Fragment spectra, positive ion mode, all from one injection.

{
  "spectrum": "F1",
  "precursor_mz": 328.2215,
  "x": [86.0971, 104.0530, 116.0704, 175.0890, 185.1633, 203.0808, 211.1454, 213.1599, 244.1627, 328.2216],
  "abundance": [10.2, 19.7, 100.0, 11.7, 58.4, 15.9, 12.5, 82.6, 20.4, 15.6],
  "label": ["C5H12N+", "", "C5H10NO2+", "", "C10H21N2O+", "", "C11H19N2O2+", "C11H21N2O2+", "C11H22N3O3+", "precursor"]
}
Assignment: [M+H]+ of C16H29N3O4; a weak lead is Ile-Val-Pro, CCC(C)C(N)C(=O)NC(C(=O)N1CCCC1C(=O)O)C(C)C or something close to it. RT = 2.1 min.
Possible structures for C16H29N3O4 [M+H]+ (probability): Ile-Val-Pro, CCC(C)C(N)C(=O)NC(C(=O)N1CCCC1C(=O)O)C(C)C (0.07); Val-Leu-Pro, CC(C)CC(NC(=O)C(N)C(C)C)C(=O)N1CCCC1C(=O)O (0.06); Leu-Val-Pro, CC(C)CC(N)C(=O)NC(C(=O)N1CCCC1C(=O)O)C(C)C (0.06); Val-Ile-Pro, CCC(C)C(NC(=O)C(N)C(C)C)C(=O)N1CCCC1C(=O)O (0.06); not listed (0.75)

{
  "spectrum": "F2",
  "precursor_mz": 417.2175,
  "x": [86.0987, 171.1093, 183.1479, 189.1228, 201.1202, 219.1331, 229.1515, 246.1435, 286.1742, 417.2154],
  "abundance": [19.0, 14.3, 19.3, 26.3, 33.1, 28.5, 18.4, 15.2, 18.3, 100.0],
  "label": ["", "", "C10H19N2O+", "C8H17N2O3+", "", "C9H19N2O4+", "", "C10H20N3O4+", "C13H24N3O4+", "precursor"]
}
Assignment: C18H33N4O5S+; most likely C18H32N4O5S as [M+H]+. No structure assigned. A better scan would help confirm this. RT = 2.3 min

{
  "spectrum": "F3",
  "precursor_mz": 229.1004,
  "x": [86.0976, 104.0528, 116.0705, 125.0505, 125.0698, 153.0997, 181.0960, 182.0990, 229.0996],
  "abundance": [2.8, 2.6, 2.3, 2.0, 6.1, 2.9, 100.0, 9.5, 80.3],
  "label": ["", "", "", "", "C6H9N2O+", "", "C9H13N2O2+", "", "precursor"]
}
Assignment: [M+H]+ of C10H16N2O2S; a weak lead is cyclo(methionylpropyl), CSCCC1NC(=O)C2CCCN2C1=O or something close to it. RT = 2.1 min.
Possible structures for C10H16N2O2S [M+H]+ (probability): cyclo(methionylpropyl), CSCCC1NC(=O)C2CCCN2C1=O (0.60); not listed (0.40)

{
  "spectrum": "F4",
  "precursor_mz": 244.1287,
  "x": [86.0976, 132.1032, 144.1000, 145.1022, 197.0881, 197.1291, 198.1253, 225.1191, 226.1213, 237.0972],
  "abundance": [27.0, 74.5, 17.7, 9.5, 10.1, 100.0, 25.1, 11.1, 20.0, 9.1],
  "label": ["C5H12N+", "C6H14NO2+", "C7H14NO2+", "", "", "", "C9H16N3O2+", "", "", ""]
}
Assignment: Ion formula C10H18N3O4+; adduct and structure open. RT = 2.3 min

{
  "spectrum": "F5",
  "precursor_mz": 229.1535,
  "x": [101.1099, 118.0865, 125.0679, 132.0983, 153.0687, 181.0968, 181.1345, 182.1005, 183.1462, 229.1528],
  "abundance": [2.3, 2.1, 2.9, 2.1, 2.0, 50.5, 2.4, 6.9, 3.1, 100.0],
  "label": ["", "C5H12NO2+", "", "", "", "C9H13N2O2+", "C10H17N2O+", "", "", "precursor"]
}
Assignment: Tentative composition C11H21N2O3+. A better scan would help confirm this. RT = 2.1 min

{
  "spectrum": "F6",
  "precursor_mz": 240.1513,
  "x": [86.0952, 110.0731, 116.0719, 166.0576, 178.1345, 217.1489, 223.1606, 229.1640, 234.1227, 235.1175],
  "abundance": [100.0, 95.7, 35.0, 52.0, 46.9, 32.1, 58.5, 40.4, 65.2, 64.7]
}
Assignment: Low-mass fragments fit 86.0952 C5H12N+. RT = 2.1 min

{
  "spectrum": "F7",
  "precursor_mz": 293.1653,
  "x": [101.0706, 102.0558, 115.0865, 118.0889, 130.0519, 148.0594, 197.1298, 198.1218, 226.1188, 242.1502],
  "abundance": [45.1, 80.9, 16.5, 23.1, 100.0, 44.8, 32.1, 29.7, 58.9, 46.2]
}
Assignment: Low-mass fragments fit 115.0865 C5H11N2O+, 102.0558 C4H8NO2+, 101.0706 C4H9N2O+. RT = 2.3 min

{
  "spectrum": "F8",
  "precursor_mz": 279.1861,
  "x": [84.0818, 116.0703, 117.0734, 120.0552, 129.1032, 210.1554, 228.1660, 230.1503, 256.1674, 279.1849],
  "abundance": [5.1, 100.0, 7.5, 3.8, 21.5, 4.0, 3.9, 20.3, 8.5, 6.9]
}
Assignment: Low-mass fragments fit 116.0703 C5H10NO2+, 84.0818 C5H10N+. RT = 2.2 min

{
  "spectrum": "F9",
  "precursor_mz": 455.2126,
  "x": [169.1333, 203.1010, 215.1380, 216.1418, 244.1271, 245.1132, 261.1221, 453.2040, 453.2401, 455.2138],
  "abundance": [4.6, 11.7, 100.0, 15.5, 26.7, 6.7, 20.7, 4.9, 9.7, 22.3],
  "label": ["C9H17N2O+", "C8H15N2O4+", "C10H19N2O3+", "", "C10H18N3O4+", "C10H17N2O5+", "", "", "", "precursor"]
}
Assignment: C20H31N4O8+; most likely C20H30N4O8 as [M+H]+. No structure assigned. A better scan would help confirm this. RT = 1.9 min.
Possible structures for C20H30N4O8 [M+H]+ (probability): CC(C)C(NC(=O)C1CCCN1C(=O)C(CCC(=O)O)NC(=O)C1CCC(=O)N1)C(=O)O (in silico) (0.13); not listed (0.87)

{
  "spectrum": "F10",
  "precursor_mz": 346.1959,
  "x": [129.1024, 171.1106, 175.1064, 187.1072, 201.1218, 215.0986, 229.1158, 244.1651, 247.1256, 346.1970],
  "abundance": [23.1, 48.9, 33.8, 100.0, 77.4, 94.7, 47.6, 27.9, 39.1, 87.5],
  "label": ["C6H13N2O+", "C8H15N2O2+", "C7H15N2O3+", "C8H15N2O3+", "C9H17N2O3+", "", "C10H17N2O4+", "C11H22N3O3+", "C10H19N2O5+", "precursor"]
}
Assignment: Tentative composition C15H28N3O6+. A better scan would help confirm this. RT = 2.3 min.
Possible structures for C15H27N3O6 [M+H]+ (probability): Leu-Asp-Val, CC(C)CC(N)C(=O)NC(CC(=O)O)C(=O)NC(C(=O)O)C(C)C (0.14); Val-Asp-Leu, CC(C)CC(NC(=O)C(CC(=O)O)NC(=O)C(N)C(C)C)C(=O)O (0.09); Val-Asp-Ile, CCC(C)C(NC(=O)C(CC(=O)O)NC(=O)C(N)C(C)C)C(=O)O (0.06); not listed (0.71)

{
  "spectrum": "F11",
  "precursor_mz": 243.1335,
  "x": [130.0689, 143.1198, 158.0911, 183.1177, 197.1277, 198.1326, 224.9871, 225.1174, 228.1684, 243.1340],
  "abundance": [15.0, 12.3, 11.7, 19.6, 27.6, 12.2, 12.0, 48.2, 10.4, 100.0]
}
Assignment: Ion formula C11H19N2O4+; adduct and structure open. A better scan would help confirm this. Some main peaks are unassigned, so the spectrum may be mixed. RT = 2.2 min

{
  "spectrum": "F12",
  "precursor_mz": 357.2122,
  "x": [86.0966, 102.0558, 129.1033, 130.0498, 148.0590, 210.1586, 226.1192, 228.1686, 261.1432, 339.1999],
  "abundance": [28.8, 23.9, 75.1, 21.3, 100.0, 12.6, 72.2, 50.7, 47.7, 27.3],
  "label": ["C5H12N+", "C4H8NO2+", "C6H13N2O+", "C5H8NO3+", "", "C11H20N3O+", "C10H16N3O3+", "C11H22N3O2+", "C11H21N2O5+", "C16H27N4O4+"]
}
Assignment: C16H29N4O5+; most likely C16H28N4O5 as [M+H]+. No structure assigned. RT = 2.2 min.
Possible structures for C16H28N4O5 [M+H]+ (probability): Pro-Gln-Ile, CCC(C)C(NC(=O)C(CCC(N)=O)NC(=O)C1CCCN1)C(=O)O (0.16); not listed (0.84)

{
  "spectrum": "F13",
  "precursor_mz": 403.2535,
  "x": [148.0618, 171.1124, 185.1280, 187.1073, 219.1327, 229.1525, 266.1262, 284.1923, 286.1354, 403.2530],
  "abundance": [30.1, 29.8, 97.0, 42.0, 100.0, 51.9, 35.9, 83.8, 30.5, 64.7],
  "label": ["C5H10NO4+", "C8H15N2O2+", "C9H17N2O2+", "C8H15N2O3+", "C9H19N2O4+", "C11H21N2O3+", "", "", "", "precursor"]
}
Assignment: C18H35N4O6+; most likely C18H34N4O6 as [M+H]+. No structure assigned. A better scan would help confirm this. RT = 1.9 min

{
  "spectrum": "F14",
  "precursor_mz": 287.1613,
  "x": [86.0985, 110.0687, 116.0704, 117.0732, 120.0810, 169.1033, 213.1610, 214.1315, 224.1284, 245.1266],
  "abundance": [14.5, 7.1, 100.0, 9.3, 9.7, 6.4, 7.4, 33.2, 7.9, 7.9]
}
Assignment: Low-mass fragments fit 116.0704 C5H10NO2+. RT = 2.3 min

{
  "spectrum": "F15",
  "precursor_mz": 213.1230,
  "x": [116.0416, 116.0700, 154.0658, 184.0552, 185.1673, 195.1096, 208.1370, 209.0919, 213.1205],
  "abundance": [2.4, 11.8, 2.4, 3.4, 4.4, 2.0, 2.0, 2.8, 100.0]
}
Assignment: Tentative composition C10H17N2O3+. RT = 2.0 min

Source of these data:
Organism or sample type: Staphylococcus epidermidis
Instrument: maXis
Extract: methanol
Medium: Tryptic Soy Broth
Material: bacterial culture supernatant extract
Setting: healthy human skin isolate
Project: Staphylococcus healthy skin isolates
Repository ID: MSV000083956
